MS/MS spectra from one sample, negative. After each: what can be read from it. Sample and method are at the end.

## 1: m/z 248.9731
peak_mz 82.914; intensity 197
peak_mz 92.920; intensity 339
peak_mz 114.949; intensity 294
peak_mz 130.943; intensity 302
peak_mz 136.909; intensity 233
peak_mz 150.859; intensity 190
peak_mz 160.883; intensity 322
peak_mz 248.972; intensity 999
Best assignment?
Reads as inorganic or metal-containing ion. Confidence 0.65. RT = 0.0 min Energy setting: 35.

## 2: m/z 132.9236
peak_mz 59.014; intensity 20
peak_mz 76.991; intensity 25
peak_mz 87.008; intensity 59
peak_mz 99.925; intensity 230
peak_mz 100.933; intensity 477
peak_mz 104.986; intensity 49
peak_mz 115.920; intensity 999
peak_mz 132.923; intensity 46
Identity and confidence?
Reads as inorganic or metal-containing ion. Confidence 0.80. RT = 0.7 min Energy setting: 35.

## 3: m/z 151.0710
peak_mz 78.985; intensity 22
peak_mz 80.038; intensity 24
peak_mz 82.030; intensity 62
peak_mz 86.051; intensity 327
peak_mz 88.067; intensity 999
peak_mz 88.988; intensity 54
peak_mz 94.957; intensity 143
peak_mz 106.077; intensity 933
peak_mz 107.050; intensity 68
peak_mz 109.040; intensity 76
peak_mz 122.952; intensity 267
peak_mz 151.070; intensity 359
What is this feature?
No confident match or formula. RT = 0.8 min Energy setting: 35.

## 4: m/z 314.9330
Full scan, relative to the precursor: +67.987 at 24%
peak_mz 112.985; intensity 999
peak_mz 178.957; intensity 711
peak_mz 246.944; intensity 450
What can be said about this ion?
Reads as inorganic or metal-containing ion. Confidence 0.80. RT = 0.9 min Energy setting: 35.

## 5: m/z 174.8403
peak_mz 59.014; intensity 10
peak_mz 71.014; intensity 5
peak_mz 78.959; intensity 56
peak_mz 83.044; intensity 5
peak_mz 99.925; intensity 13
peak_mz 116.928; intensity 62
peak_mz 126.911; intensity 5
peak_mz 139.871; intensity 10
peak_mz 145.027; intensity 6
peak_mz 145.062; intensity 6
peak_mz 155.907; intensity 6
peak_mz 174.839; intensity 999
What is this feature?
Reads as inorganic or metal-containing ion. Confidence 0.80. RT = 1.1 min Energy setting: 35.

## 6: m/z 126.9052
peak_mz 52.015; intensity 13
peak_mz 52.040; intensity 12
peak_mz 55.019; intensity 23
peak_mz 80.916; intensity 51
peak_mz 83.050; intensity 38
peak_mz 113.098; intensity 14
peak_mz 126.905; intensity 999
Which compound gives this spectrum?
No annotation. The spectrum may be mixed. RT = 1.9 min Energy setting: 35.

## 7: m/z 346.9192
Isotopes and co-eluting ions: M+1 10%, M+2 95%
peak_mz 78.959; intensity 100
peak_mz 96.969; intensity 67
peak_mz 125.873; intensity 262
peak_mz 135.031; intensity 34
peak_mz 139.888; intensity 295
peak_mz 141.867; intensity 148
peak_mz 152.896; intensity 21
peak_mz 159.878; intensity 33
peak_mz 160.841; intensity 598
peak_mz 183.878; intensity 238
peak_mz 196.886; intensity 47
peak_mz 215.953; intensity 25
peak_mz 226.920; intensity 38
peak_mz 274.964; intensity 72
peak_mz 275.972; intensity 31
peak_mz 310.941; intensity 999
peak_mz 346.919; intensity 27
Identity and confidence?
Reads as inorganic or metal-containing ion. Confidence 0.80. RT = 3.2 min Energy setting: 35.

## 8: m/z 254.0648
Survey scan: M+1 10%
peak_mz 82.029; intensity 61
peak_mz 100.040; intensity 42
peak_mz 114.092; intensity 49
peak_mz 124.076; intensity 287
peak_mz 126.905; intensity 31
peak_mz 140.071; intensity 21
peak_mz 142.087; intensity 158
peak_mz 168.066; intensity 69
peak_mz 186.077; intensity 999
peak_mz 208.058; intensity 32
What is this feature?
C9H13NNaO6-; most likely C8H13NO4 as [M-H+HCOONa]-. No structure assigned. Another ion of the same compound would help confirm this. Confidence 0.74. RT = 3.3 min Energy setting: 35.
Fragment ions: m/z 186.077 C8H12NO4- loss of CHNaO2 | m/z 168.066 C8H10NO3- loss of CH3NaO3 | m/z 142.087 C7H12NO2- | m/z 124.076 C7H10NO- | m/z 114.092 C6H12NO- | m/z 100.040 C4H6NO2- | m/z 82.029 C4H4NO-

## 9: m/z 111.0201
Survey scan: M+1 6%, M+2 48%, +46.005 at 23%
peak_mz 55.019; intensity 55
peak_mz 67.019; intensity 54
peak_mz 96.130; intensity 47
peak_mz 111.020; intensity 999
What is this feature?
C4H3N2O2-; most likely C4H4N2O2 as [M-H]-. No structure assigned. RT = 3.4 min Energy setting: 35.

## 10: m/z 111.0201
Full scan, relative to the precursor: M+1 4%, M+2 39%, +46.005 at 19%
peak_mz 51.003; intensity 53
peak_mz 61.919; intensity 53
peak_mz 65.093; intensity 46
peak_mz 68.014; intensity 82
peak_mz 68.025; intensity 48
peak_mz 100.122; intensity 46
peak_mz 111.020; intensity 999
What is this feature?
The ion is C4H3N2O2-. RT = 6.3 min Energy setting: 35.

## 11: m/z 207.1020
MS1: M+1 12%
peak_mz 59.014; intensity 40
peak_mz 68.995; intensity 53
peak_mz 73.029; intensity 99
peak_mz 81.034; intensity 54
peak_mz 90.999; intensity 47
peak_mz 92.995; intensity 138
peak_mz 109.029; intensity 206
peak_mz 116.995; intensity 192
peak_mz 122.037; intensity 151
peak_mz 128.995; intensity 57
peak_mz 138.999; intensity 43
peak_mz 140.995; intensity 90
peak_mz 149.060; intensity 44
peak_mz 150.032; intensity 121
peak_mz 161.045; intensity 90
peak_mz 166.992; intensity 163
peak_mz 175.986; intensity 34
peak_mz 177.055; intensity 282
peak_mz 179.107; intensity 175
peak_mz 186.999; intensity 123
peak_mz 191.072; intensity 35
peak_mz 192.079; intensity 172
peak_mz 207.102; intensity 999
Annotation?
Ion formula probably C12H15O3-. Confidence 0.79. RT = 7.4 min Energy setting: 35.
Fragment ions: m/z 207.102 precursor | m/z 192.079 C11H12O3-• | m/z 179.107 C11H15O2- loss of CO | m/z 177.055 C10H9O3- loss of C2H6 | m/z 150.032 C8H6O3-• | m/z 149.060 C9H9O2- loss of C3H6O | m/z 122.037 C7H6O2-• | m/z 109.029 C6H5O2- loss of C6H10O | m/z 81.034 C5H5O- | m/z 73.029 C3H5O2- | m/z 59.014 C2H3O2-

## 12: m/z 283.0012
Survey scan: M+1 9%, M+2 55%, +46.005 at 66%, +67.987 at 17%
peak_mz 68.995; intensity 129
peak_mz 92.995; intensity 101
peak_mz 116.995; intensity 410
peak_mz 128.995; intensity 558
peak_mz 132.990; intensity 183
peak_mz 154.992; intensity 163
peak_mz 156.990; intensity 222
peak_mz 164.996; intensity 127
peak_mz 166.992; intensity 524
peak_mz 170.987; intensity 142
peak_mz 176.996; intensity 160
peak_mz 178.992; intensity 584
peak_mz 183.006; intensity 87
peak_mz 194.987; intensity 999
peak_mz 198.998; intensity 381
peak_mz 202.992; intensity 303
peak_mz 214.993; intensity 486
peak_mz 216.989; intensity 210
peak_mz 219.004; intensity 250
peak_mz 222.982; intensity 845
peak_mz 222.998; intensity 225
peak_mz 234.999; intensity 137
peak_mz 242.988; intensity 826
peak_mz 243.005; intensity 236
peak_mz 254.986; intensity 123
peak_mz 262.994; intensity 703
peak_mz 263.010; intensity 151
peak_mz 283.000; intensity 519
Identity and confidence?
Losses from the precursor: HF to 262.994. RT = 7.5 min Energy setting: 35.

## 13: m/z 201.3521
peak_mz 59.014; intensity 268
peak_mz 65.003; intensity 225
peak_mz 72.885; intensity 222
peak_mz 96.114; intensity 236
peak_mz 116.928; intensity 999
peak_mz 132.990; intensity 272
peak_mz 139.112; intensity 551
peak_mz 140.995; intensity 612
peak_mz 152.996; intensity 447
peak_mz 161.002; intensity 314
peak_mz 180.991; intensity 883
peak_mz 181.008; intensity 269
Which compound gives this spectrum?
No annotation. The spectrum may be mixed. RT = 7.6 min Energy setting: 35.

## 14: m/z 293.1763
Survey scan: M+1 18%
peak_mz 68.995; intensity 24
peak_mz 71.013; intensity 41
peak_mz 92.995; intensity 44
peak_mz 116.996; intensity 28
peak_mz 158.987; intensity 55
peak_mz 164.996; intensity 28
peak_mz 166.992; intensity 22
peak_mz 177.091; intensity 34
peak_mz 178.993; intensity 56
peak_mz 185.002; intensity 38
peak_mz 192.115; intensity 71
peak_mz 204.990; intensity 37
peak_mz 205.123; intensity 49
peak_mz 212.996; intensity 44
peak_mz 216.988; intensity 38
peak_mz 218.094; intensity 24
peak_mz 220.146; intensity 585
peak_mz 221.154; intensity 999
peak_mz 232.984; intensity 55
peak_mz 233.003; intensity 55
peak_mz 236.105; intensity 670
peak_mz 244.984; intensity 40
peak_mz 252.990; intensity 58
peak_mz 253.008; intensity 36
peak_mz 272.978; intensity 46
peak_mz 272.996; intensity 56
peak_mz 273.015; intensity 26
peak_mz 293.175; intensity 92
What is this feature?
Ranked ion formulas (unconfirmed): C17H25O4-, score 0.87. Under C17H25O4-: peaks explained: 221.154 C14H21O2-, 205.123 C13H17O2-, 71.013 C3H3O2-. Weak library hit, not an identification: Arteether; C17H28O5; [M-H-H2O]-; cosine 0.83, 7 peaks. RT = 7.8 min Energy setting: 35.

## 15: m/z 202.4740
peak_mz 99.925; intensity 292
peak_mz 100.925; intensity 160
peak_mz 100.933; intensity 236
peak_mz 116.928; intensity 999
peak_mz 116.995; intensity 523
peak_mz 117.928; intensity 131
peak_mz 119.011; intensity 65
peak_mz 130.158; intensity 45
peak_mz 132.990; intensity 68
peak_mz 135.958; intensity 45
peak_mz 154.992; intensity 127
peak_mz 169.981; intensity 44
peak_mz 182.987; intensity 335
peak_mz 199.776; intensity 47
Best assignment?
Reads as multiply charged ion. Another ion of the same compound would help confirm this. Confidence 0.90. The spectrum may be mixed. RT = 10.2 min Energy setting: 35.

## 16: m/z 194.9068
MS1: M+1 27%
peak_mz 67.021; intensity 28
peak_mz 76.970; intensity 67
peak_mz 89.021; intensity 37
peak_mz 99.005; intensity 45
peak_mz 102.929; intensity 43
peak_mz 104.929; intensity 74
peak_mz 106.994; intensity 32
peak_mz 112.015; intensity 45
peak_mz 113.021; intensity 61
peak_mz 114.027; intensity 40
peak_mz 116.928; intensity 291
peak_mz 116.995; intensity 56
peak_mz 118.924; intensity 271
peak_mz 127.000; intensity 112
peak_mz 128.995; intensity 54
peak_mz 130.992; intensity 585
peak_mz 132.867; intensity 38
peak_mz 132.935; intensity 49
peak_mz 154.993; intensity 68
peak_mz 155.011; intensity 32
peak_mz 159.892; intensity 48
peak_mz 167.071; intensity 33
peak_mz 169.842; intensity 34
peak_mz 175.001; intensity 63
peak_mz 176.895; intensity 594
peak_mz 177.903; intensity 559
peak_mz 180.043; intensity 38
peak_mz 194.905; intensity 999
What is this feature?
Losses from the precursor: H2O to 176.895. RT = 10.6 min Energy setting: 35.

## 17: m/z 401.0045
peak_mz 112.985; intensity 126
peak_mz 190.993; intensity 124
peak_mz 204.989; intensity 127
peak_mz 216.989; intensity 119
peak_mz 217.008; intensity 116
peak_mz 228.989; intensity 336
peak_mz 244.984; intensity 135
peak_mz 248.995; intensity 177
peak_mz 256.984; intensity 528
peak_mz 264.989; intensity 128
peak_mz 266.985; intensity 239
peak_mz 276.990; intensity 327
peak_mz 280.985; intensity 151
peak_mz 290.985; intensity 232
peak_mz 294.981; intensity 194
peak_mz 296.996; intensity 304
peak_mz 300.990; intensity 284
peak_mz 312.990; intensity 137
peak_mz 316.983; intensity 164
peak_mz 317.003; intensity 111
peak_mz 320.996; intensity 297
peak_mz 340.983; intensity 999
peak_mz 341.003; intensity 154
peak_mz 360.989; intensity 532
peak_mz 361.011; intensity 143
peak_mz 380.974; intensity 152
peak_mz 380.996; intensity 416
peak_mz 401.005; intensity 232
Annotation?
Losses from the precursor: HF to 380.996, C2H4O2 to 340.983. The spectrum may be mixed. RT = 10.7 min Energy setting: 35.

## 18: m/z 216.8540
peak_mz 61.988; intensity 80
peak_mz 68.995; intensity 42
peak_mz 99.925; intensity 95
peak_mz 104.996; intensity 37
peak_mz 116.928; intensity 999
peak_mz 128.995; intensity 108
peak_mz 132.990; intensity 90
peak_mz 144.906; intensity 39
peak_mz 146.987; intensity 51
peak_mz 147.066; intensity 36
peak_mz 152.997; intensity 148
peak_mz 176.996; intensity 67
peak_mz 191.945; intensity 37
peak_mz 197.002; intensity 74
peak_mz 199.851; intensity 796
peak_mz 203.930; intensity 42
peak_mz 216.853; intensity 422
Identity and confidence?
Reads as inorganic or metal-containing ion. Confidence 0.80. RT = 11.4 min Energy setting: 35.

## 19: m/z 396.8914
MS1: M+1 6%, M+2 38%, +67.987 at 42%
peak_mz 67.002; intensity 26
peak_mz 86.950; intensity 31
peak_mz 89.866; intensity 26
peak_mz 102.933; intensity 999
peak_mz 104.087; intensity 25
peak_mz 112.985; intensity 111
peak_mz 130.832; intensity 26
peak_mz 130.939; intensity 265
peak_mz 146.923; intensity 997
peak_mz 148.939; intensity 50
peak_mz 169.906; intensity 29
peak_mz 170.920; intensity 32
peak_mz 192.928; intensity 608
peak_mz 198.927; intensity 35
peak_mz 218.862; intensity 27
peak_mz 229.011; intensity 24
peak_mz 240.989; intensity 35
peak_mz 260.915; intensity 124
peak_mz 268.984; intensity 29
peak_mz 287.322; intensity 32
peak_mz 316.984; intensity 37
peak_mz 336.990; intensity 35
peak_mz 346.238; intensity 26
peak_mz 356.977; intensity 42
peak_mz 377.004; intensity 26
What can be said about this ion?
Reads as inorganic or metal-containing ion. Confidence 0.80. RT = 12.0 min Energy setting: 35.

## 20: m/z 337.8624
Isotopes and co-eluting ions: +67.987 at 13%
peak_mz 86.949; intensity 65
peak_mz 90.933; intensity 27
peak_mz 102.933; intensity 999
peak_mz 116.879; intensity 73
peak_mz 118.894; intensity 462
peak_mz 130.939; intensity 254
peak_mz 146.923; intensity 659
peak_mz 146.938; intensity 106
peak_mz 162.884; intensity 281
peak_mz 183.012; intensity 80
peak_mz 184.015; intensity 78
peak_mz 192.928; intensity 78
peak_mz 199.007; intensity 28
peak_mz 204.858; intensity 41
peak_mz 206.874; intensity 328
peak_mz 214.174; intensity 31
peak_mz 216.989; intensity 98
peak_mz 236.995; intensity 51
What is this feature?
Reads as inorganic or metal-containing ion. Confidence 0.65. RT = 12.1 min Energy setting: 35.

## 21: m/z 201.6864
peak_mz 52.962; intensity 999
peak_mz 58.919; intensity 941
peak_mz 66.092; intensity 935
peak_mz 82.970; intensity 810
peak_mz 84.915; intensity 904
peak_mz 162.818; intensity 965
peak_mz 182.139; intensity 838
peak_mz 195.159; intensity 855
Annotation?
Reads as inorganic or metal-containing ion. Confidence 0.65. RT = 15.0 min Energy setting: 35.

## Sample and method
Species: Homo sapiens
Acquired on: Thermo Orbitrap Fusion Lumos Tribrid
Method: reversed-phase negative mode
Material: pre-infusion CD19 CAR-T cells
Clinical group: leukemia
Sample: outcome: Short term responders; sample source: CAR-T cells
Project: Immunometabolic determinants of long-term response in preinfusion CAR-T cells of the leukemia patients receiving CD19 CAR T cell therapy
